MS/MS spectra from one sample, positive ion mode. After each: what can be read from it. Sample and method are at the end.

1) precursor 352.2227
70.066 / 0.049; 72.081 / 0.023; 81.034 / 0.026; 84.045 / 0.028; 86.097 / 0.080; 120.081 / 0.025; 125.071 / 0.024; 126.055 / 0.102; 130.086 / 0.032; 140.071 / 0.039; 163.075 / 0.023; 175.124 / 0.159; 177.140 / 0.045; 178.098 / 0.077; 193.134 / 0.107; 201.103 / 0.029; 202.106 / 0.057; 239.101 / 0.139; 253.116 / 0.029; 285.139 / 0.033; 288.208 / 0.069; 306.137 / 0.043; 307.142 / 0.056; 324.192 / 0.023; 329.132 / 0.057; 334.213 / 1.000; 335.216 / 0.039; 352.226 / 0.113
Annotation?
Ion C18H30N3O4+, likely [M+H]+ of C18H29N3O4; structure open. It comes off at 525 s.

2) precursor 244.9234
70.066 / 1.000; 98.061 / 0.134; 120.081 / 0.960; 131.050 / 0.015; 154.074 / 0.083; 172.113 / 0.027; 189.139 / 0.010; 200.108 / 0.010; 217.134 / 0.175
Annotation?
Formula: undetermined. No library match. It comes off at 526 s.

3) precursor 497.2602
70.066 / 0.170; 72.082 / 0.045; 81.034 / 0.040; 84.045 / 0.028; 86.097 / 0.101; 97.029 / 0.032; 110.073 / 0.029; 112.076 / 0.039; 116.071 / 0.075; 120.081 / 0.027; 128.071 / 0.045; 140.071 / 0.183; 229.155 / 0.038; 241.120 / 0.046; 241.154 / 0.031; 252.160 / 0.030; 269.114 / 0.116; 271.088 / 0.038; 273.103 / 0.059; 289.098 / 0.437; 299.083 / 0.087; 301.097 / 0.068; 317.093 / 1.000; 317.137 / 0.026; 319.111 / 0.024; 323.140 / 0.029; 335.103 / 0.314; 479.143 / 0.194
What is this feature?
Small ions: 140.071 C7H10NO2+, 116.071 C5H10NO2+, 86.097 C5H12N+, 70.066 C4H8N+. Formula: undetermined. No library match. It comes off at 525 s.

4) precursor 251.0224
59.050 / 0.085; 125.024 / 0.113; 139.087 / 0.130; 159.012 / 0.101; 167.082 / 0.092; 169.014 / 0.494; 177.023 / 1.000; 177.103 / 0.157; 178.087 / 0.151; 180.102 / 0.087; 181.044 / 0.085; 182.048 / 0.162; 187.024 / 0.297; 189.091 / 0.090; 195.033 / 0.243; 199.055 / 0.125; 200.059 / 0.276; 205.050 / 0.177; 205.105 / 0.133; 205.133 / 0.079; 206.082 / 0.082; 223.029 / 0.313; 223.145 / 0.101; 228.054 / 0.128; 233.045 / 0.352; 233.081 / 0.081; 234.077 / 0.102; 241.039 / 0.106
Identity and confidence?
Losses from the precursor: CO to 223.029, C2H2O3 to 177.023. Small ions: 125.024 C6H5O3+, 59.050 C3H7O+. Formula: undetermined. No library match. It comes off at 525 s.

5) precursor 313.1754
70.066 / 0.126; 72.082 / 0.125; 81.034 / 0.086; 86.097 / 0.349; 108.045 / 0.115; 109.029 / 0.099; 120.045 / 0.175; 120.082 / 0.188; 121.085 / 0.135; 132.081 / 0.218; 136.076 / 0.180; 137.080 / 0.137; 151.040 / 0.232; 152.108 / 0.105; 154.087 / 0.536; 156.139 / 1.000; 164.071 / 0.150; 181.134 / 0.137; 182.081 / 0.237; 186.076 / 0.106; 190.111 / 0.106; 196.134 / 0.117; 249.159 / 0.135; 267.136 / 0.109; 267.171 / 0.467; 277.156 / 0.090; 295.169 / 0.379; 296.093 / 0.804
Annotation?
Losses from the precursor: CH2O2 to 267.171, C2H6O to 267.136, CH2O2 + H2O to 249.159, C5H8O4 to 181.134. Small ions: 156.139 C9H18NO+, 152.108 C9H14NO+, 132.081 C9H10N+, 120.082 C8H10N+, 109.029 C6H5O2+, 108.045 C6H6NO+, 86.097 C5H12N+, 81.034 C5H5O+, 72.082 C4H10N+, 70.066 C4H8N+. Formula: undetermined. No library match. It comes off at 524 s.

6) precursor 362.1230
70.066 / 0.490 "C4H8N+"; 72.081 / 0.128 "C4H10N+"; 81.034 / 0.119 "C5H5O+"; 86.097 / 0.175 "C5H12N+"; 109.029 / 0.096 "C6H5O2+"; 112.076 / 0.688 "C6H10NO+"; 116.071 / 0.113 "C5H10NO2+"; 120.081 / 0.179 "C8H10N+"; 122.060 / 0.098 "C7H8NO+"; 140.071 / 0.673 "C7H10NO2+"; 153.055 / 0.162 "C8H9O3+"; 163.088 / 0.249; 169.134 / 0.169; 178.098 / 0.166; 203.119 / 0.089; 216.066 / 0.088 "C12H10NO3+"; 249.124 / 0.292; 256.098 / 0.091 "C15H14NO3+"; 259.109 / 0.176; 274.110 / 0.129 "C15H16NO4+ (C3H4O3 lost)"; 302.103 / 0.178 "C16H16NO5+ (C2H4O2 lost)"; 316.119 / 0.150 "C17H18NO5+ (CH2O2 lost)"; 316.162 / 0.095; 334.105 / 0.107 "C17H18O7+•"; 344.107 / 0.271; 344.157 / 0.242; 352.115 / 0.110; 362.124 / 1.000 "C18H20NO7+ (precursor)"
What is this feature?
Ion formula probably C18H20NO7+. Estimated probability 0.59. It comes off at 526 s.

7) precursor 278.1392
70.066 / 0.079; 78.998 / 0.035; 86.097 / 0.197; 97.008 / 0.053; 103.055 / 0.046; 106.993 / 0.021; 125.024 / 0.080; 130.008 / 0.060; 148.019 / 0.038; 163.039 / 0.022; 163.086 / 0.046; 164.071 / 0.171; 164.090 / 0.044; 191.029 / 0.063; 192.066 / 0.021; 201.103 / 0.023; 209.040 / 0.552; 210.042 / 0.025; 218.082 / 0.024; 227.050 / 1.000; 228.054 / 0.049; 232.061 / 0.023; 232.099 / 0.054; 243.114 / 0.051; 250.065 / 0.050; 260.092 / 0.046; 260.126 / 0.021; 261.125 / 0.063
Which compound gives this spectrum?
Ion formula probably C15H20NO4+. A better scan would help confirm this. Much of the strong signal is not assigned to this ion. It comes off at 525 s.

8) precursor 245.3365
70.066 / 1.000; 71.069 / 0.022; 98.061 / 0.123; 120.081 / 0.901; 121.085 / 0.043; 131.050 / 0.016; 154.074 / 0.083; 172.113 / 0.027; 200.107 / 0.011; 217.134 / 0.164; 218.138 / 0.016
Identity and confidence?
Formula: undetermined. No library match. It comes off at 526 s.

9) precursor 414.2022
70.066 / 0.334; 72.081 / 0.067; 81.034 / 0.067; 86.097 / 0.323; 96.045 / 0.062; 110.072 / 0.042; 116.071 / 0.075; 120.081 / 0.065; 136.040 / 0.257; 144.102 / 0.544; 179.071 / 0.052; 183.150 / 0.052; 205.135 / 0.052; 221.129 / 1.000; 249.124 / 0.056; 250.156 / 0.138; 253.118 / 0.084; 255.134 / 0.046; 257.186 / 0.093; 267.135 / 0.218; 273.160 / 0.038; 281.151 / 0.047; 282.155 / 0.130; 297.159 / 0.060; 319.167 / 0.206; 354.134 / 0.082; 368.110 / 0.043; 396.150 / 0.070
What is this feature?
Formula candidates: C22H28N3O5+ (81% of fragment height). The first would be C22H27N3O5 as [M+H]+. Under C22H28N3O5+: peaks explained: 319.167 C17H23N2O4+, 281.151 C14H21N2O4+, 267.135 C13H19N2O4+, 255.134 C12H19N2O4+, 250.156 C13H20N3O2+, 249.124 C13H17N2O3+, 221.129 C12H17N2O2+, 205.135 C12H17N2O+, 183.150 C10H19N2O+, 179.071 C10H11O3+, 144.102 C7H14NO2+, 136.040 C7H6NO2+, 120.081 C8H10N+, 116.071 C5H10NO2+, 110.072 C5H8N3+, 96.045 C5H6NO+, 86.097 C5H12N+, 81.034 C5H5O+, 72.081 C4H10N+, 70.066 C4H8N+. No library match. It comes off at 525 s.

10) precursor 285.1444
69.071 / 0.014; 70.066 / 0.257 "C4H8N+"; 72.082 / 0.017; 76.040 / 0.016; 86.097 / 0.074 "C5H12N+"; 98.061 / 0.068 "C5H8NO+"; 98.097 / 0.015; 116.071 / 0.045 "C5H10NO2+"; 120.081 / 0.473 "C8H10N+"; 144.102 / 0.535 "C7H14NO2+"; 145.106 / 0.013; 163.076 / 0.020; 168.103 / 0.021; 177.103 / 0.019; 190.123 / 0.022; 195.114 / 0.012; 217.135 / 0.049; 221.061 / 0.013; 225.092 / 0.012; 239.141 / 0.013; 240.125 / 0.013; 245.108 / 0.015; 245.129 / 1.000; 253.086 / 0.040; 264.102 / 0.041; 267.110 / 0.012; 267.137 / 0.015; 268.096 / 0.105
Which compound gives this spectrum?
Ion formula probably C13H21N2O5+. This ion alone may not settle the call. Estimated probability 0.82. It comes off at 526 s.

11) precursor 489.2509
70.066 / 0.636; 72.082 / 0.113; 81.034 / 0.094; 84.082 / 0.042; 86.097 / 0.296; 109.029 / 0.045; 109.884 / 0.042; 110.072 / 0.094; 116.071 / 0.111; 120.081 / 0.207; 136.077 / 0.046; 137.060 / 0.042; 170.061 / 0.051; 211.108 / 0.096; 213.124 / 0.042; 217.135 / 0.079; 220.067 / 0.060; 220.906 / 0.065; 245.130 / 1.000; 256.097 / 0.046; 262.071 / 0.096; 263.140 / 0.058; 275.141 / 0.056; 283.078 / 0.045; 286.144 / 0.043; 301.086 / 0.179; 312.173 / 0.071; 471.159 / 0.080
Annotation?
Possibly a dimer of the ion at 245.130. Small ions: 120.081 C8H10N+, 116.071 C5H10NO2+, 110.072 C5H8N3+, 86.097 C5H12N+, 81.034 C5H5O+, 72.082 C4H10N+, 70.066 C4H8N+. Formula: undetermined. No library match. It comes off at 526 s.

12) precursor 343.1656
70.066 / 0.170 "C4H8N+"; 72.082 / 0.194 "C4H10N+"; 81.034 / 0.067 "C5H5O+"; 86.097 / 0.335 "C5H12N+"; 87.100 / 0.053; 116.071 / 0.298 "C5H10NO2+"; 117.074 / 0.042; 131.050 / 0.074 "C9H7O+"; 132.053 / 0.045; 151.087 / 0.050 "C8H11N2O+"; 181.050 / 0.179 "C9H9O4+"; 184.097 / 0.065 "C9H14NO3+"; 193.098 / 0.053 "C10H13N2O2+"; 194.082 / 0.078 "C10H12NO3+"; 195.085 / 0.067; 197.092 / 0.047; 199.181 / 0.081; 200.129 / 0.062 "C10H18NO3+"; 200.185 / 0.086; 213.124 / 0.345 "C10H17N2O3+"; 239.103 / 0.054 "C11H15N2O4+"; 257.113 / 0.187; 261.159 / 0.058; 267.093 / 0.054; 279.171 / 0.095; 297.182 / 0.509; 325.177 / 0.048; 343.167 / 1.000 "C19H23N2O4+ (precursor)"
Identity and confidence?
Ion formula probably C19H23N2O4+. A better scan would help confirm this. Estimated probability 0.86. It comes off at 525 s.

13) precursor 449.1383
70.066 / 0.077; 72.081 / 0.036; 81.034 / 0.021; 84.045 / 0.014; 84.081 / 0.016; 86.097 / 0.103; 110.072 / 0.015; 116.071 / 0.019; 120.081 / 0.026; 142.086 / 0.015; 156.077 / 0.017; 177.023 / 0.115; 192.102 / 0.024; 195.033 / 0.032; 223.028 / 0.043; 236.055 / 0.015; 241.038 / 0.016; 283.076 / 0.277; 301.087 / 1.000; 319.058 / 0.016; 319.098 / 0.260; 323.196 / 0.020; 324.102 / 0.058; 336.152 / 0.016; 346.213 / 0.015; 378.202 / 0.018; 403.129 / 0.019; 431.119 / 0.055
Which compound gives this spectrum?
Small ions: 86.097 C5H12N+, 70.066 C4H8N+. Formula: undetermined. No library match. It comes off at 526 s.

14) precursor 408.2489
70.066 / 0.123 "C4H8N+"; 72.082 / 0.286 "C4H10N+"; 81.034 / 0.049 "C5H5O+"; 86.097 / 0.654 "C5H12N+"; 91.055 / 0.055 "C7H7+"; 96.045 / 0.372 "C5H6NO+"; 102.056 / 0.375 "C4H8NO2+"; 120.081 / 0.086 "C8H10N+"; 123.044 / 0.043 "C7H7O2+"; 154.123 / 0.165 "C9H16NO+"; 163.075 / 0.091 "C8H9N3O+•"; 166.087 / 0.062 "C9H12NO2+"; 168.139 / 0.268 "C10H18NO+"; 178.087 / 0.067 "C10H12NO2+"; 196.133 / 0.065 "C11H18NO2+"; 197.128 / 0.068; 211.144 / 0.118; 215.140 / 0.367 "C10H19N2O3+"; 234.076 / 0.055; 249.160 / 0.440 "C14H21N2O2+"; 263.176 / 0.400 "C15H23N2O2+"; 277.156 / 0.041 "C15H21N2O3+"; 295.166 / 0.122 "C15H23N2O4+"; 305.185 / 0.120; 309.181 / 0.117; 313.213 / 0.062 "C16H29N2O4+ (C5H5NO lost)"; 364.202 / 0.053; 408.250 / 1.000 "C21H34N3O5+ (precursor)"
Annotation?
Ion C21H34N3O5+, likely [M+H]+ of C21H33N3O5; structure open. A better scan would help confirm this. Estimated probability 0.72. It comes off at 525 s.

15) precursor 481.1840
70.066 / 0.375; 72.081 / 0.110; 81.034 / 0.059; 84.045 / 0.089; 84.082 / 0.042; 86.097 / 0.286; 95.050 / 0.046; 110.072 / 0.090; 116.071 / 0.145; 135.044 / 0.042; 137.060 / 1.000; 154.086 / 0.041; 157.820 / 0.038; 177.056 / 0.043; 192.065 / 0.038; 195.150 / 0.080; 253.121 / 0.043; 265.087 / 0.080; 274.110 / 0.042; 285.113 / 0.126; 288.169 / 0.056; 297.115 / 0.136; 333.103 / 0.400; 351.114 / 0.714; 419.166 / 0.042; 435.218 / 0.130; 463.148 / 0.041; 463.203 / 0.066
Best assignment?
Small ions: 116.071 C5H10NO2+, 110.072 C5H8N3+, 86.097 C5H12N+, 84.045 C4H6NO+, 81.034 C5H5O+, 72.081 C4H10N+, 70.066 C4H8N+. Formula: undetermined. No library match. It comes off at 525 s.

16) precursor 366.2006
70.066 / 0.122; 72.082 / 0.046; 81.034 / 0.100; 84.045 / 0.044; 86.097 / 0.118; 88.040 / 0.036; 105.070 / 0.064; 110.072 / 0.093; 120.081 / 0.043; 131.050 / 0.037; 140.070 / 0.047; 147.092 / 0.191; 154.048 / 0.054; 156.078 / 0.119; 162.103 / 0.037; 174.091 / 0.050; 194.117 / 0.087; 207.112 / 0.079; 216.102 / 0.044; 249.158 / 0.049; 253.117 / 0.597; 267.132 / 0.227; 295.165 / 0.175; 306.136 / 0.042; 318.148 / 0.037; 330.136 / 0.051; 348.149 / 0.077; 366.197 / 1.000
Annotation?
Small ions: 162.103 C9H12N3+, 156.078 C6H10N3O2+, 147.092 C9H11N2+, 120.081 C8H10N+, 110.072 C5H8N3+, 105.070 C8H9+, 88.040 C3H6NO2+, 86.097 C5H12N+, 84.045 C4H6NO+, 81.034 C5H5O+, 72.082 C4H10N+, 70.066 C4H8N+. Formula: undetermined. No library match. It comes off at 525 s.

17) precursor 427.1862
70.066 / 0.434 "C4H8N+"; 72.081 / 0.210 "C4H10N+"; 81.034 / 0.194 "C5H5O+"; 86.097 / 0.741 "C5H12N+"; 109.029 / 0.103 "C6H5O2+"; 111.045 / 0.218 "C6H7O2+"; 116.071 / 0.136 "C5H10NO2+"; 137.060 / 0.828 "C8H9O2+"; 140.071 / 0.199 "C7H10NO2+"; 147.092 / 0.135 "C9H11N2+"; 158.097 / 0.136 "C11H12N+"; 166.087 / 0.136 "C9H12NO2+"; 168.067 / 0.258 "C8H10NO3+"; 169.070 / 0.147; 179.071 / 0.367 "C10H11O3+"; 196.061 / 0.115 "C9H10NO4+"; 209.998 / 0.187; 211.146 / 0.110 "C11H19N2O2+"; 231.114 / 0.117 "C13H15N2O2+"; 253.154 / 0.158; 267.134 / 0.107; 268.137 / 0.142; 281.151 / 0.309 "C14H21N2O4+"; 282.154 / 0.518; 294.148 / 0.159 "C16H22O5+•"; 339.135 / 0.103 "C19H19N2O4+ (C4H8O2 lost)"; 409.177 / 0.179 "C23H25N2O5+ (H2O lost)"; 427.190 / 1.000 "C23H27N2O6+ (precursor)"
Which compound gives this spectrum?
Ion formula probably C23H27N2O6+. Estimated probability 0.52. It comes off at 525 s.

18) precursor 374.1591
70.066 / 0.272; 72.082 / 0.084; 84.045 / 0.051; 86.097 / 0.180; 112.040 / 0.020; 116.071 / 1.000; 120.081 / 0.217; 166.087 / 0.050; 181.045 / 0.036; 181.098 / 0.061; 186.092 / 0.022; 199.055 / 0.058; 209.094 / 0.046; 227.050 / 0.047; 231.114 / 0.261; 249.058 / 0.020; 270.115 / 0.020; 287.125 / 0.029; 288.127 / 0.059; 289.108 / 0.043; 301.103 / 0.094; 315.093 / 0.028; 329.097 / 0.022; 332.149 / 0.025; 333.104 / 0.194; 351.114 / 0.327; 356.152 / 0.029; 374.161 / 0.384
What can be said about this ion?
Small ions: 120.081 C8H10N+, 116.071 C5H10NO2+, 86.097 C5H12N+, 84.045 C4H6NO+, 72.082 C4H10N+, 70.066 C4H8N+. Formula: undetermined. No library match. It comes off at 526 s.

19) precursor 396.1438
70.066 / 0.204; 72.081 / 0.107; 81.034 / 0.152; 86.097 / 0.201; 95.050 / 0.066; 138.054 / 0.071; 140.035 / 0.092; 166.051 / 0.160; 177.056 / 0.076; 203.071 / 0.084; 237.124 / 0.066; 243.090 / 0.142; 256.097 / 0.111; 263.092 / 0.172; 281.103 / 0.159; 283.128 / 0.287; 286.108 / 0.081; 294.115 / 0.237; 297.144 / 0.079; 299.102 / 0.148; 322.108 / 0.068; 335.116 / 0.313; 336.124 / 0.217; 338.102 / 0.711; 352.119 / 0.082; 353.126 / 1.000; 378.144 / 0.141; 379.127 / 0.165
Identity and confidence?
Losses from the precursor: C2H4O2 to 336.124. Small ions: 140.035 C6H6NO3+, 95.050 C6H7O+, 86.097 C5H12N+, 81.034 C5H5O+, 72.081 C4H10N+, 70.066 C4H8N+. Formula candidates: C14H26N3O8S+ (83% of fragment height). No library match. It comes off at 526 s.

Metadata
Source given for the study: cereal vinegar sediment (food)
MS platform: Q Exactive HF-X
Preparation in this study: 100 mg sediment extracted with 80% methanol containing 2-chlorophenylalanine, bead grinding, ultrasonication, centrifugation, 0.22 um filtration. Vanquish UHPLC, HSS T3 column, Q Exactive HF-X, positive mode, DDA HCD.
Extract: 80% methanol
Material: cereal vinegar sediment
Method: positive mode, HSS T3, Q Exactive HF-X
Project: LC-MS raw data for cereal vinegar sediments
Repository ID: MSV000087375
